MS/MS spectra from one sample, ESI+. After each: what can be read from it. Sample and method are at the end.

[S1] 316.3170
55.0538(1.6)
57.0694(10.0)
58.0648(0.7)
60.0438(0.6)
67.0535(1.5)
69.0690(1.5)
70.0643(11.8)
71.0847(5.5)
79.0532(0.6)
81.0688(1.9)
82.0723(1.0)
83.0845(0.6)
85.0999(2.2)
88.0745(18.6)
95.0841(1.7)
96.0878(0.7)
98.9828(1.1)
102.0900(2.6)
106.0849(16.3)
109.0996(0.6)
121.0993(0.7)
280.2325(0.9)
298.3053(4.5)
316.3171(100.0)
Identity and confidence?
Mass differences fit H2O to 298.3053. By mass alone: 88.0745 C4H10NO+, 71.0847 C5H11+, 70.0643 C4H8N+, 69.0690 C5H9+, 57.0694 C4H9+, 55.0538 C4H7+. No confident formula. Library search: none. RT = 6.9 min

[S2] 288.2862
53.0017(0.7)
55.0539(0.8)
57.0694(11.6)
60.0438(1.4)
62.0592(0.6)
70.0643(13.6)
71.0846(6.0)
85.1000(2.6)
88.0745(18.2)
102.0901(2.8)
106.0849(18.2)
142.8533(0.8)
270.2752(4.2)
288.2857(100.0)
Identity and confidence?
Mass differences fit H2O to 270.2752. By mass alone: 88.0745 C4H10NO+, 85.1000 C6H13+, 71.0846 C5H11+, 70.0643 C4H8N+, 60.0438 C2H6NO+, 57.0694 C4H9+. No confident formula. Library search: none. RT = 6.9 min

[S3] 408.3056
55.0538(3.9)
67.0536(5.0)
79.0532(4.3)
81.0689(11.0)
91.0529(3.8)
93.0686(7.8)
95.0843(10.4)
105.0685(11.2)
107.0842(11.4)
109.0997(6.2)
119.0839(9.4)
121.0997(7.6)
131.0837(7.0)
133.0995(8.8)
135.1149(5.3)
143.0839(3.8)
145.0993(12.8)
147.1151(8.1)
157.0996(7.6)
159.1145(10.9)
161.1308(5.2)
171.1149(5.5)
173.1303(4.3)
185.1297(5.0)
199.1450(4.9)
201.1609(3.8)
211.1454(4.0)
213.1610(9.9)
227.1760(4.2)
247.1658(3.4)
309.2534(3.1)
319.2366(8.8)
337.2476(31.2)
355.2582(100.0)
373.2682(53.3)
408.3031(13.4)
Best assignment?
Mass differences fit H2O + NH3 to 373.2682. By mass alone: 67.0536 C5H7+. No confident formula. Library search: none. RT = 6.9 min

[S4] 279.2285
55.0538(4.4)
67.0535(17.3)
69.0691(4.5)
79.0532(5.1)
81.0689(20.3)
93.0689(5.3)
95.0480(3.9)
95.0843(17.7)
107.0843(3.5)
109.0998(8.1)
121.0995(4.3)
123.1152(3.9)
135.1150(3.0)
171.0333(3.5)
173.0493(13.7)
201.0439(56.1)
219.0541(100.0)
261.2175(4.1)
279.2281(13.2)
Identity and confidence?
Tentative composition C13H31N2O4+. May be an in-source fragment. RT = 6.9 min

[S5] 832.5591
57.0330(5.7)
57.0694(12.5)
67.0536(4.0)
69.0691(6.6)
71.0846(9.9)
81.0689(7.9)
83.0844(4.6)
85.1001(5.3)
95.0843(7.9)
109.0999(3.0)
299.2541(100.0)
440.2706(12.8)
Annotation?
By mass alone: 85.1001 C6H13+, 71.0846 C5H11+, 69.0691 C5H9+, 57.0694 C4H9+, 57.0330 C3H5O+. No confident formula. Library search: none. RT = 6.9 min

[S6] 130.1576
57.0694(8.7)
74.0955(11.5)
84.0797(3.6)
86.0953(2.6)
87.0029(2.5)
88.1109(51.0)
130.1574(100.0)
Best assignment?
Mass differences fit C3H6 to 88.1109, C4H8 to 74.0955. By mass alone: 88.1109 C5H14N+, 86.0953 C5H12N+, 74.0955 C4H12N+, 57.0694 C4H9+. No confident formula. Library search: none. RT = 6.9 min

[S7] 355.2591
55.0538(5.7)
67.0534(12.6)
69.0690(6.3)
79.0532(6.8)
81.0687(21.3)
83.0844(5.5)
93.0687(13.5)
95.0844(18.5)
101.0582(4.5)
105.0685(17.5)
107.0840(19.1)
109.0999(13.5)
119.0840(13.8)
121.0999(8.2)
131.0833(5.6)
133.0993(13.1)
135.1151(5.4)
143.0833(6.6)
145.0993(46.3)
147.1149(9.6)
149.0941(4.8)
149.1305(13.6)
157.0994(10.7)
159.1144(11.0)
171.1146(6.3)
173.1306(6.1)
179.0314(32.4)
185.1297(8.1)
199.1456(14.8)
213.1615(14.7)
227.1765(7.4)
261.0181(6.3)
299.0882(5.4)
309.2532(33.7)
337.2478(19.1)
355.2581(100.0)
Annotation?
Mass differences fit H2O to 337.2478, CH2O2 to 309.2532. By mass alone: 83.0844 C6H11+, 69.0690 C5H9+, 55.0538 C4H7+. No confident formula. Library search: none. RT = 6.9 min

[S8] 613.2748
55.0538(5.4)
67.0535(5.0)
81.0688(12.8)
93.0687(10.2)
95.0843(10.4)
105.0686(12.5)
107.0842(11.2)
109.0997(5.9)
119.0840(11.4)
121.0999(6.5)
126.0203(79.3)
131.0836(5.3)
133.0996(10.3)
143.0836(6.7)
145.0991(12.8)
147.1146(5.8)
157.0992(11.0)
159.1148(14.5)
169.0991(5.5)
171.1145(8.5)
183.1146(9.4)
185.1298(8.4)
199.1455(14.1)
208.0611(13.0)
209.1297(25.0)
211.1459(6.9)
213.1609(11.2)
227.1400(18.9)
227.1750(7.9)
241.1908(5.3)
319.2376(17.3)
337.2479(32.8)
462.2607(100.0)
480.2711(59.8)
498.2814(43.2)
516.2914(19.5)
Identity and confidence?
Tentative composition C26H47N2O10S2+. The selected precursor is its M+2 isotope peak. (p = 0.57). RT = 6.9 min

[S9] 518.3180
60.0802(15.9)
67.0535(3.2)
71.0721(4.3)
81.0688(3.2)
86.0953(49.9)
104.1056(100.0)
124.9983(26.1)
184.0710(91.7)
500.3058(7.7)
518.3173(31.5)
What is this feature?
By mass alone: 86.0953 C5H12N+, 60.0802 C3H10N+. No confident formula. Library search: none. RT = 6.9 min

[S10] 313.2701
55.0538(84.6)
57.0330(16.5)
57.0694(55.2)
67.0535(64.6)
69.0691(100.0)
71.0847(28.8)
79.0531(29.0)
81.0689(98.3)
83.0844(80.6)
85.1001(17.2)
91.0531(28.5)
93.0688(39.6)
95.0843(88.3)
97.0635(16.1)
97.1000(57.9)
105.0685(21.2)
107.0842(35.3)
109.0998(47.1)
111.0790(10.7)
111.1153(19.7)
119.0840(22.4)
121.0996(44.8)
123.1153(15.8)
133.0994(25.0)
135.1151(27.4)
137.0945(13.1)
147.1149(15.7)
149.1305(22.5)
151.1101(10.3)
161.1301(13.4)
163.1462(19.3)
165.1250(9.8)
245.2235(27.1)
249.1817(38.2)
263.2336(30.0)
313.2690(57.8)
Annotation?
By mass alone: 97.1000 C7H13+, 85.1001 C6H13+, 83.0844 C6H11+, 71.0847 C5H11+, 69.0691 C5H9+, 67.0535 C5H7+, 57.0694 C4H9+, 57.0330 C3H5O+, 55.0538 C4H7+. No confident formula. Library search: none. RT = 6.9 min

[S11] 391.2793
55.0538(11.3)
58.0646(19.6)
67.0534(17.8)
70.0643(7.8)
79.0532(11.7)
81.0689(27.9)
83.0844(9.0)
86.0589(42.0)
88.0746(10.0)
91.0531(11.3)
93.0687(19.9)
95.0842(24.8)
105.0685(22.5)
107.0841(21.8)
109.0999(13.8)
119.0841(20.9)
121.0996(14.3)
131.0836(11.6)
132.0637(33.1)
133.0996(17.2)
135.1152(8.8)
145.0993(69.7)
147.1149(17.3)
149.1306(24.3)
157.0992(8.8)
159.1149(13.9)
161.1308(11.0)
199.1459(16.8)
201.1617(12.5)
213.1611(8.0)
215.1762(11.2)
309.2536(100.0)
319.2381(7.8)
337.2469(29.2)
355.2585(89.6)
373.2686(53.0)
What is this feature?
Mass differences fit H2O to 373.2686, 2 H2O to 355.2585, 3 H2O to 337.2469. By mass alone: 88.0746 C4H10NO+, 86.0589 C4H8NO+, 83.0844 C6H11+, 70.0643 C4H8N+, 58.0646 C3H8N+, 55.0538 C4H7+. No confident formula. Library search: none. RT = 6.9 min

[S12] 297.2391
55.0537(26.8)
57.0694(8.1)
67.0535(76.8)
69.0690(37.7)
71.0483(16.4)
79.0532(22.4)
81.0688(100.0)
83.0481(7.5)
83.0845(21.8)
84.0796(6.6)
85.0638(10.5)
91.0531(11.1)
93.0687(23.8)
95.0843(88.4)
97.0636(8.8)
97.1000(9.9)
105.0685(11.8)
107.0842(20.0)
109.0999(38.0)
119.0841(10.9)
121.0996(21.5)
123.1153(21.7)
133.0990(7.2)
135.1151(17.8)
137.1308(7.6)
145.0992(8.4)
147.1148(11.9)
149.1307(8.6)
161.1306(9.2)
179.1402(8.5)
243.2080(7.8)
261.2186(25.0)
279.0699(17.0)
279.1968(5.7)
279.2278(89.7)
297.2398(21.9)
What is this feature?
Mass differences fit H2O to 279.2278, 2 H2O to 261.2186. By mass alone: 97.1000 C7H13+, 84.0796 C5H10N+, 83.0845 C6H11+, 69.0690 C5H9+, 67.0535 C5H7+, 57.0694 C4H9+, 55.0537 C4H7+. No confident formula. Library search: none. RT = 6.9 min

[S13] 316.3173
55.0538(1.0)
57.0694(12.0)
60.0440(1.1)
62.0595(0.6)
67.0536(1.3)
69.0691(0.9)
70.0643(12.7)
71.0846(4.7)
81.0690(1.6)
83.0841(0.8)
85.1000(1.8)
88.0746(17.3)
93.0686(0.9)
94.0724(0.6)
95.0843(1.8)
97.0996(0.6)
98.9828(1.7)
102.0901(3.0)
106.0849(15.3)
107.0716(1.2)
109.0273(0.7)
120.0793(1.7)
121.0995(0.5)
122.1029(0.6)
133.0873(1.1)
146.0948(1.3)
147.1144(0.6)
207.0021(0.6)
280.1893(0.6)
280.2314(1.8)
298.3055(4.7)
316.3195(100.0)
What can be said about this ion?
Mass differences fit H2O to 298.3055. By mass alone: 88.0746 C4H10NO+, 71.0846 C5H11+, 70.0643 C4H8N+, 69.0691 C5H9+, 67.0536 C5H7+, 60.0440 C2H6NO+, 57.0694 C4H9+, 55.0538 C4H7+. No confident formula. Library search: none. RT = 6.9 min

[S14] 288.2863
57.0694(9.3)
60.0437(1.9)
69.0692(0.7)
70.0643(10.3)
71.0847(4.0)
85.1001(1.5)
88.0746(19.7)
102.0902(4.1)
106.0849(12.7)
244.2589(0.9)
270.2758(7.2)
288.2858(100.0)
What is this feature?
Mass differences fit H2O to 270.2758. By mass alone: 88.0746 C4H10NO+, 85.1001 C6H13+, 71.0847 C5H11+, 70.0643 C4H8N+, 60.0437 C2H6NO+, 57.0694 C4H9+. No confident formula. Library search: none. RT = 6.9 min

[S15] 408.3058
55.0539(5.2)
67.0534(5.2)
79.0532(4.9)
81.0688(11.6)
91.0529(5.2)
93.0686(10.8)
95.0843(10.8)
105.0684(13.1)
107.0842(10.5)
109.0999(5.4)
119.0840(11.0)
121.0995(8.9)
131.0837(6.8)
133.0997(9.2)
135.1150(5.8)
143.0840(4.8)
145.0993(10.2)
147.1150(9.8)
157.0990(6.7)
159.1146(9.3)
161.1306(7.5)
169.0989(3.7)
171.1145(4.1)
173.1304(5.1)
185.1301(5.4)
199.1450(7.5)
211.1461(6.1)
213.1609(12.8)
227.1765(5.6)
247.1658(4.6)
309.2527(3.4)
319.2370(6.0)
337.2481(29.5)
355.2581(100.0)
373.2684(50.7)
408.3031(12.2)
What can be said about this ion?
Mass differences fit H2O + NH3 to 373.2684. By mass alone: 55.0539 C4H7+. No confident formula. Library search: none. RT = 6.9 min

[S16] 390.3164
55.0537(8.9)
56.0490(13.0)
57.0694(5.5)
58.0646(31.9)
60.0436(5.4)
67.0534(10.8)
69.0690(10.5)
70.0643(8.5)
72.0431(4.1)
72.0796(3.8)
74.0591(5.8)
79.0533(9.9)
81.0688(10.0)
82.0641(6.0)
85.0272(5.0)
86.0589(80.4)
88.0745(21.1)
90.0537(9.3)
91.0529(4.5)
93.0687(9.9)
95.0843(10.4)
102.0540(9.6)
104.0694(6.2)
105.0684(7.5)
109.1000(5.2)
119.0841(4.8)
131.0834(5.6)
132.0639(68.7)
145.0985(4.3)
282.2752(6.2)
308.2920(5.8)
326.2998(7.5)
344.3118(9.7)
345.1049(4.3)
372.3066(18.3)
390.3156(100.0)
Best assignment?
Mass differences fit H2O to 372.3066, CH2O2 to 344.3118. By mass alone: 102.0540 C4H8NO2+, 88.0745 C4H10NO+, 86.0589 C4H8NO+, 74.0591 C3H8NO+, 70.0643 C4H8N+, 69.0690 C5H9+, 60.0436 C2H6NO+, 58.0646 C3H8N+, 57.0694 C4H9+, 56.0490 C3H6N+, 55.0537 C4H7+. No confident formula. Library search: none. RT = 6.9 min

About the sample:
Organism: Mus musculus
Instrument: Q Exactive
Material: feces
Strain: C57BL/6J
Method: Q Exactive
Data set: Hyperglycemic Gut Antibiotic Resilience
MassIVE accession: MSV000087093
